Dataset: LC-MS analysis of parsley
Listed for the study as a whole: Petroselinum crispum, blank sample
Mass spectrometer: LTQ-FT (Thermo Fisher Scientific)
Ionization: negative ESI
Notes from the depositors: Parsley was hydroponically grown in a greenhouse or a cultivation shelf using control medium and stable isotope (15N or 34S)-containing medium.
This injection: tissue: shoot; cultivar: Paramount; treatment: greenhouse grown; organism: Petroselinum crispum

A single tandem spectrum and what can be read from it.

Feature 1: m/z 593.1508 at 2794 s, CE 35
284.088[26]
285.185[10] = C19H25O2-
299.062[100] = C9H15O11-
461.177[13]
Result: Ion formula probably C27H29O15-. This scan alone may not settle the call. Estimated probability 0.69.
Chance of each structure for C26H28O13 [M+HCOO]-: COc1ccc2c(c1OC)OC1c3ccc(OC4OC(COC(=O)CC(=O)O)C(O)C(O)C4O)cc3OCC21 (20%) | not listed (80%)
